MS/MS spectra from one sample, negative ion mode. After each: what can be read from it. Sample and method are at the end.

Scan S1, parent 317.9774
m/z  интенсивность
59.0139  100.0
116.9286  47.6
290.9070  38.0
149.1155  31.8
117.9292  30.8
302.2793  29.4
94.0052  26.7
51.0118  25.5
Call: Reads as salt cluster ion (C6H11NO8PNaK-). This scan alone may not settle the call. Retention 9.4 min. Energy setting: 40.

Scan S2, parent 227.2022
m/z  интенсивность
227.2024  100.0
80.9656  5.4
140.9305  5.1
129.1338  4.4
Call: Likely formula C14H28O2 ([M-H]-, ion C14H27O2-). Retention 9.4 min. Energy setting: 40.

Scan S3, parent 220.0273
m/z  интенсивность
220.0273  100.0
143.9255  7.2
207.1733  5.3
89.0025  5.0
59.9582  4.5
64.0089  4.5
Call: Reads as inorganic or metal-containing ion. This scan alone may not settle the call. Retention 9.4 min. Energy setting: 40.

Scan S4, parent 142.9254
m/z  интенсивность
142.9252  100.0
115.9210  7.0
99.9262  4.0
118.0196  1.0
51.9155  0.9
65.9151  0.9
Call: Reads as inorganic or metal-containing ion. Retention 9.5 min. Energy setting: 40.

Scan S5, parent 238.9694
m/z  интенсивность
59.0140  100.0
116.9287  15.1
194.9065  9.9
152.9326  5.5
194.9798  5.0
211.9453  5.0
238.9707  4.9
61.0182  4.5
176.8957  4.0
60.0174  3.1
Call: Tentative formulas, best first: C6H7O6S2- (48% of fragment height). If right, neutral C6H8O6S2, [M-H]-. Under C6H7O6S2-: fragment formulas: 194.9798 C5H7O4S2-, 152.9326 C2HO4S2-, 59.0140 C2H3O2-. Retention 9.5 min. Energy setting: 40.

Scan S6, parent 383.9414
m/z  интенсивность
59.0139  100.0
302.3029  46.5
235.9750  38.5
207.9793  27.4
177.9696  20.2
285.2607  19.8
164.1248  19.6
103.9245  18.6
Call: Reads as inorganic or metal-containing ion. This scan alone may not settle the call. Retention 9.5 min. Energy setting: 40.

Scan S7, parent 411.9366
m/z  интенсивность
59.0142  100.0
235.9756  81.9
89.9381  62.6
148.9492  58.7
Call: Reads as inorganic or metal-containing ion. Retention 9.5 min. Energy setting: 40.

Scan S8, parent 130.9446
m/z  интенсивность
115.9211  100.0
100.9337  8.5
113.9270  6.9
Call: Reads as inorganic or metal-containing ion. Retention 9.5 min. Energy setting: 40.

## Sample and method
Source: Mus musculus
Mass spectrometer: Thermo Q Exactive HF hybrid Orbitrap
Sample metadata: genotype: wild type; material: anterior cingulate cortex; strain: C57 (wild-type control for Shank3b); chromatography: Reversed phase; Thermo Hypersil GOLD aQ (100 x 2.1mm,1.9um); treatment: WT; sample source: Anterior Cingulate Cortex
Dataset: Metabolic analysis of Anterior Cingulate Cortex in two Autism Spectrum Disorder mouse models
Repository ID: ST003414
